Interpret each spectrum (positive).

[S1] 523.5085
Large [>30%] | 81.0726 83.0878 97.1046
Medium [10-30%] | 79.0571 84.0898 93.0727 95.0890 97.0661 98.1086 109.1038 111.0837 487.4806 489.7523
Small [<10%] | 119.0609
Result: Ion formula probably C34H67O3+. Much of the strong signal is not assigned to this ion. RT 6.8 min.

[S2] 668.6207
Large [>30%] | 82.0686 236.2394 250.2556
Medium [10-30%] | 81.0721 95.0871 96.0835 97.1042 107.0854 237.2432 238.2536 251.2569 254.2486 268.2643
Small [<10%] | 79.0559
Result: Low-mass fragments fit 107.0854 C8H11+. RT 6.5 min.

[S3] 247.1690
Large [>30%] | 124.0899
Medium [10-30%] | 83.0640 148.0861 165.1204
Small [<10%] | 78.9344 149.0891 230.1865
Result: Ion formula probably C12H19N6+. A better scan would help confirm this. Much of the strong signal is not assigned to this ion. RT 5.1 min.

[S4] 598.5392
Large [>30%] | 208.2076 [C14H26N+] 226.2211
Medium [10-30%] | 81.0732 82.0696 95.0862 [C7H11+] 96.0840 107.0866 [C8H11+] 180.1752 [C12H22N+] 196.2068 [C13H26N+] 198.1892 209.2097
Small [<10%] | 184.0815 236.2381 [C16H30N+] 337.3061
Result: Ion formula probably C36H72NO5+. Confidence 0.80. RT 4.9 min.

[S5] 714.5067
Large [>30%] | 81.0726 86.0999 184.0753 [C12H10NO+] 573.4891 [C37H65O4+]
Medium [10-30%] | 83.0878 93.0727 95.0879 125.0012 [C2H6O4P+] 574.4918
Small [<10%] | 109.1028 121.1044 185.0791 280.2649 [C18H34NO+] 714.5029 [C39H73NO8P+ precursor]
Result: Ion formula probably C39H73NO8P+. Confidence 0.82. RT 5.0 min.

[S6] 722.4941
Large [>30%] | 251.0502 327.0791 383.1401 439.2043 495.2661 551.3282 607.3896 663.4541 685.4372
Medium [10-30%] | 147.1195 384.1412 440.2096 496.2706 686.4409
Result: Ion formula probably C37H73NO10P+. RT 8.0 min.

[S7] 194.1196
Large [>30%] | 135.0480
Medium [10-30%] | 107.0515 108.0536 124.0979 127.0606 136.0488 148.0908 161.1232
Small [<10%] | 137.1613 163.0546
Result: Candidate ion formulas, none certain: C8H20NO2S+ (score 0.15, explains 53%). RT 7.5 min.

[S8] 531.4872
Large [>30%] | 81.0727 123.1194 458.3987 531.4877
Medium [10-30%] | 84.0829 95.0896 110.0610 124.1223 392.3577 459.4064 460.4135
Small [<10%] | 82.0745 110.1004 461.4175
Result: Low-mass fragments fit 110.0610 C6H8NO+. RT 3.8 min.

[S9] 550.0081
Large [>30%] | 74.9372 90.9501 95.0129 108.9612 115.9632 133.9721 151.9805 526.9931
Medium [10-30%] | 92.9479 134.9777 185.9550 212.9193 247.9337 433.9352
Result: Low-mass fragments fit 95.0129 C5H3O2+. RT 9.6 min.

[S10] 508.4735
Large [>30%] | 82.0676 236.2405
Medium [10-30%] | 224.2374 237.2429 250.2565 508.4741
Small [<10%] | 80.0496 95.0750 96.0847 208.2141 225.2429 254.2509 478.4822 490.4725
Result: Composition C32H62NO3+; not identified further. A better scan would help confirm this. Much of the strong signal is not assigned to this ion. RT 5.2 min.

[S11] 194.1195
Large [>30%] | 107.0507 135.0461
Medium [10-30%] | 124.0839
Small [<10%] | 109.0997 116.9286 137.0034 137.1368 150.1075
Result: Precursor loses C3H9N to 135.0461. Low-mass fragments fit 107.0507 C7H7O+. RT 5.7 min.

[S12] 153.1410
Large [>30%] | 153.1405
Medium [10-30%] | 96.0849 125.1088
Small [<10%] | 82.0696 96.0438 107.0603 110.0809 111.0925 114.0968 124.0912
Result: Precursor loses C2H4 to 125.1088. Low-mass fragments fit 125.1088 C7H13N2+, 111.0925 C6H11N2+. RT 8.5 min.

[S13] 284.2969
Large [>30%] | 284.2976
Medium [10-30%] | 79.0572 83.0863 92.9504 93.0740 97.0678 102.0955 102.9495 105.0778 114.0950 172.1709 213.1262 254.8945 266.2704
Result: Ion formula probably C18H38NO+. A better scan would help confirm this. Much of the strong signal is not assigned to this ion. RT 4.5 min.

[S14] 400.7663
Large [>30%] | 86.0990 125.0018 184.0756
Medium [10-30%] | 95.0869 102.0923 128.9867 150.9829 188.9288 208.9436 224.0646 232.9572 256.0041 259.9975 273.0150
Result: Low-mass fragments fit 102.0923 C5H12NO+, 95.0869 C7H11+. RT 4.7 min.

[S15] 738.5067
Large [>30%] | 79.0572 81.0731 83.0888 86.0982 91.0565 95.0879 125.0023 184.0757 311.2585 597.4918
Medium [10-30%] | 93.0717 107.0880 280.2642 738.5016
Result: Composition C41H73NO8P+; not identified further. RT 4.9 min.

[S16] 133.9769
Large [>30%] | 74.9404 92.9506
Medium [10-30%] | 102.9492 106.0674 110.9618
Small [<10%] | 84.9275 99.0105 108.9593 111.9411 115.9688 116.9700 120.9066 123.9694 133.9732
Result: Likely inorganic or metal-containing ion. Confidence 0.80. RT 9.3 min.

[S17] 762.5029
Large [>30%] | 86.0995 184.0757 [C12H10NO+]
Medium [10-30%] | 79.0568 81.0725 91.0573 125.0018 621.4915 [C41H65O4+] 622.5001
Small [<10%] | 93.0734 95.0866 [C7H11+] 105.0703 [C8H9+] 143.0093 185.0801 311.2628
Result: Ion formula probably C43H73NO8P+. A better scan would help confirm this. Confidence 0.83. RT 4.9 min.

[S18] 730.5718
Large [>30%] | 184.0750 339.2894 [C21H39O3+]
Medium [10-30%] | 79.0568 81.0731 83.0882 86.0990 125.0030
Small [<10%] | 93.0714 95.0878 97.1031 109.1032 121.1042 308.2973 [C20H38NO+] 340.2960
Result: Composition C41H81NO7P+; not identified further. A better scan would help confirm this. Confidence 0.97. RT 7.1 min.

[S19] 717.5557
Large [>30%] | 86.0989 184.0759 [C12H10NO+]
Medium [10-30%] | 125.0027
Small [<10%] | 87.1033 185.0781 717.5509 [C39H78N2O7P+ precursor]
Result: Ion formula probably C39H78N2O7P+. RT 4.0 min.

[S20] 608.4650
Large [>30%] | 125.0011 [C2H6O4P+] 184.0763 [C12H10NO+]
Medium [10-30%] | 86.0987 104.1096 185.0787 608.4662 [C32H67NO7P+ precursor]
Small [<10%] | 83.0770 98.9848 [H4O4P+] 101.0227 210.1771 361.2335 417.3636 425.3942 507.3715
Result: A weak lead: LPC 24:0, C32H66NO7P, [M+H]+. Confidence 0.56. RT 4.5 min.

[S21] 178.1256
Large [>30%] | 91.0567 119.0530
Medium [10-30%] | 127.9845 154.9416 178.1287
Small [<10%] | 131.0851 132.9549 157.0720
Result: Precursor loses C3H9N to 119.0530. Candidate ion formulas, none certain: C8H20NOS+ (score 0.46, explains 53%). RT 5.0 min.

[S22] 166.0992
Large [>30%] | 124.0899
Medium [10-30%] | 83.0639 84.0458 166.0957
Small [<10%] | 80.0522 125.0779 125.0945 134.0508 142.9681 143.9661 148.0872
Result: Precursor loses C2H2O to 124.0899. Low-mass fragments fit 84.0458 C4H6NO+. Candidate ion formulas, none certain: C6H17NO2P+ (score 0.12, explains 40%). RT 6.4 min.

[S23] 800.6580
Large [>30%] | 184.0753 264.2707
Medium [10-30%] | 86.0989 125.0022 252.2687 265.2724
Small [<10%] | 79.0581 81.0736 82.0677 85.1050 93.0723 185.0797 282.2816 602.5873
Result: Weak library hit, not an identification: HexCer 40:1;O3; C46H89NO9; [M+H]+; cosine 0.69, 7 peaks. RT 6.8 min.

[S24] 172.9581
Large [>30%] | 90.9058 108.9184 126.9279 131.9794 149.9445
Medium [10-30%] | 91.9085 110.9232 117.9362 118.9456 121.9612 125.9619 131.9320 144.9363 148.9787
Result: Likely inorganic or metal-containing ion. A better scan would help confirm this. Confidence 0.78. RT 9.6 min.

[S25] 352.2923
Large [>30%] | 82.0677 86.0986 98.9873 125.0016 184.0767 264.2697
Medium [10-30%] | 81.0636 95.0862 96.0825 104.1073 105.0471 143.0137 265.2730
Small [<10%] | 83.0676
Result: Low-mass fragments fit 104.1073 C5H14NO+, 95.0862 C7H11+. RT 4.7 min.

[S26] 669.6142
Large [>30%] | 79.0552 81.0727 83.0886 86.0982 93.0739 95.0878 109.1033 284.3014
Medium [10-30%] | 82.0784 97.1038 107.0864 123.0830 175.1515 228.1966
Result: Low-mass fragments fit 107.0864 C8H11+, 79.0552 C6H7+. RT 3.7 min.

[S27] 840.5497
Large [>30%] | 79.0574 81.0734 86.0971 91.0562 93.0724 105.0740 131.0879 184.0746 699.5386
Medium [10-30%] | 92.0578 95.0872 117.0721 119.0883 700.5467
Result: Composition C49H79NO8P+; not identified further. Much of the strong signal is not assigned to this ion. RT 5.4 min.

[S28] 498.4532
Large [>30%] | 82.0678 236.2392 [C16H30N+] 237.2395
Medium [10-30%] | 79.0548 [C6H7+] 83.0877 93.0711 [C7H9+] 125.0021 196.2100 208.2089 224.2378 [C15H30N+] 238.2550 [C16H32N+] 254.2496 [C16H32NO+] 462.4262 480.4404 [C30H58NO3+]
Result: Ion formula probably C30H60NO4+. Confidence 0.82. RT 4.6 min.

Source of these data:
Species: Mus musculus
Acquired on: maXis
Run details: material: ear tissue
Project: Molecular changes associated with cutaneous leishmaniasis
Tags: Leishmania major, cutaneous leishmaniasis, footpads, cell culture, parasite
